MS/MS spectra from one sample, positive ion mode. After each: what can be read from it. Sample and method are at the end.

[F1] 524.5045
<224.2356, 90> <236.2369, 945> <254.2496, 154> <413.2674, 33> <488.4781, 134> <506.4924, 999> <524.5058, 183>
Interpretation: Fragments: 506.4924 C33H64NO2+, 254.2496 C16H32NO+, 236.2369 C16H30N+. Probably Cer 33:1;O2, C33H65NO3, as [M+H]+. Estimated probability 0.80. RT = 6.6 min

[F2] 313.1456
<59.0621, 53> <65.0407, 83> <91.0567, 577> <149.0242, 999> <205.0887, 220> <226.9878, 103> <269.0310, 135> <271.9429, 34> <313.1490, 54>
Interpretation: Ranked ion formulas (unconfirmed): C16H25O4S+ (61% of fragment height). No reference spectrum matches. RT = 6.6 min

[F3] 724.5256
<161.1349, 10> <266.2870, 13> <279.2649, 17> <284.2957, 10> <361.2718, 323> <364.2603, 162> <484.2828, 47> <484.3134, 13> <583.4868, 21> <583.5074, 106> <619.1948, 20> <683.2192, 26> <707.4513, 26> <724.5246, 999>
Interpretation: Mass differences fit C2H8NO4P to 583.5074. Tentative composition C41H75NO7P+. The call may need more than this one scan. RT = 6.7 min

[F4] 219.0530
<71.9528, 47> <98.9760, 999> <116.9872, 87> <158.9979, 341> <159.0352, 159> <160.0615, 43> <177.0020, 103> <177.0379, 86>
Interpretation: Likely metal adduct ion. Estimated probability 0.60. RT = 6.8 min

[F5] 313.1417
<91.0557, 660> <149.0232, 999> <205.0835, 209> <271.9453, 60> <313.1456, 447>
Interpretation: [M+H]+ of C19H20O4; probably Benzyl butyl phthalate, CCCCOC(=O)c1ccccc1C(=O)OCc1ccccc1 or a near isomer. A better scan would help confirm this. Estimated probability 0.84. RT = 6.8 min.
Possible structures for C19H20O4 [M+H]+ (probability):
Benzyl butyl phthalate, CCCCOC(=O)c1ccccc1C(=O)OCc1ccccc1 (0.84)
something else (0.16)

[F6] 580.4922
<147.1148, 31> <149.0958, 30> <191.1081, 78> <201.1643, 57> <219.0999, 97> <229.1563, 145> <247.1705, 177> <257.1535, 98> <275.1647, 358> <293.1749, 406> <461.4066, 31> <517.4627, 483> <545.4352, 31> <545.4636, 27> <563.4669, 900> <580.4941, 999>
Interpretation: Mass differences fit NH3 to 563.4669. Fragments: 563.4669 C35H63O5+, 517.4627 C34H61O3+, 293.1749 C17H25O4+, 275.1647 C17H23O3+. C35H66NO5+; most likely C35H62O5 as [M+NH4]+. No structure assigned. Estimated probability 0.89. RT = 6.8 min

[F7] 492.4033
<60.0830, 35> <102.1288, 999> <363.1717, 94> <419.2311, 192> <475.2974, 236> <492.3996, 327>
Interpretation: Low-mass fragments fit 102.1288 C6H16N+. Ranked ion formulas (unconfirmed): C30H54NO4+ (34% of fragment height). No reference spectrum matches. RT = 6.8 min

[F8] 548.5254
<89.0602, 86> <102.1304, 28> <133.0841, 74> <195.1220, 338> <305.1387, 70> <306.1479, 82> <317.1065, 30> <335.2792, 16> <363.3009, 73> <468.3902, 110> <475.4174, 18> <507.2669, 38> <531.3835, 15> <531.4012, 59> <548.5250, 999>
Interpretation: Fragments: 335.2792 C18H39O5+, 195.1220 C8H19O5+. C32H70NO5+; most likely C32H66O5 as [M+NH4]+. No structure assigned. RT = 6.9 min

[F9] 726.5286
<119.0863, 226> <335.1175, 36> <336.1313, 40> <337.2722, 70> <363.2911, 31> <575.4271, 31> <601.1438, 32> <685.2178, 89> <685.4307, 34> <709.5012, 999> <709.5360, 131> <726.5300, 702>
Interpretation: Mass differences fit NH3 to 709.5012. Low-mass fragments fit 119.0863 C9H11+. No confident formula. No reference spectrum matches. RT = 6.9 min

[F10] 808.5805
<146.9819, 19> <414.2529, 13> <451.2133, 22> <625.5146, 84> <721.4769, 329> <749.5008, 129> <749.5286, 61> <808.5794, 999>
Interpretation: Assigned ions: 721.4769 C39H71NaO8P+, 146.9819 C2H5NaO4P+. Probably PC 36:2, C44H84NO8P, as [M+Na]+. Estimated probability 0.72. RT = 6.9 min

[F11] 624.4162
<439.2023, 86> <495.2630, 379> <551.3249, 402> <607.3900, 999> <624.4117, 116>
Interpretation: Mass differences fit NH3 to 607.3900. Tentative composition C38H59NO4P+. Another ion of the same compound would help confirm this. Estimated probability 0.55. RT = 6.9 min

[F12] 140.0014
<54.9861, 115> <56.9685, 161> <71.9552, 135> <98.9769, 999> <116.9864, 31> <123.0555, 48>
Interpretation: Likely inorganic or metal-containing ion. Estimated probability 0.80. RT = 7.0 min

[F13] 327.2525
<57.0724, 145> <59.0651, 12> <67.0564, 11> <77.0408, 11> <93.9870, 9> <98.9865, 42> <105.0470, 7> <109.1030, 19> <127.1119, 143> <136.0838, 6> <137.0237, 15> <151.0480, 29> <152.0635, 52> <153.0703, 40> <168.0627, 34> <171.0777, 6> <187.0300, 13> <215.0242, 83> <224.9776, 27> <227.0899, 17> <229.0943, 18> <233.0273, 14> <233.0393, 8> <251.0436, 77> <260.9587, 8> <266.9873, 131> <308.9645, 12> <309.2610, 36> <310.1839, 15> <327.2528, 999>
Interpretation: Tentative composition C19H35O4+. Possibly formed in the source. RT = 7.0 min

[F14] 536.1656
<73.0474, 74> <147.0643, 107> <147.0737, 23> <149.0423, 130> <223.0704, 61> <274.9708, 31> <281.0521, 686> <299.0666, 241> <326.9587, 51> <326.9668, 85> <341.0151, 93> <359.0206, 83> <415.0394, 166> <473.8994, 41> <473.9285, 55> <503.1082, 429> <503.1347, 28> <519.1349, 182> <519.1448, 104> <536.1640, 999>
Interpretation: Likely siloxane background ion. Estimated probability 0.95. RT = 7.0 min

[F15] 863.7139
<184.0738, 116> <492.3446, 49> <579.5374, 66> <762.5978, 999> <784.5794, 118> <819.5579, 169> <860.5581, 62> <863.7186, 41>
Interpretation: Fragment formulas: 762.5978 C42H85NO8P+, 579.5374 C37H71O4+, 184.0738 C5H15NO4P+. Tentative composition C48H100N2O8P+. Estimated probability 0.87. RT = 7.1 min

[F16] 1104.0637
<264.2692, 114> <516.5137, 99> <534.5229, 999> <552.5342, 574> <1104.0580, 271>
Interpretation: Main product ions: 516.5137 C35H66NO+, 264.2692 C18H34N+. Tentative composition C70H139N2O6+. Much of the strong signal is not assigned to this ion. RT = 7.2 min

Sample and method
Sample origin: Homo sapiens
Material: vitreous body
Method: positive mode
Clinical group: retinal detachment
Study: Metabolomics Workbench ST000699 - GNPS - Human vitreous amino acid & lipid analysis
Keywords: Metabolomics Workbench, ST000699, MS analysis
MassIVE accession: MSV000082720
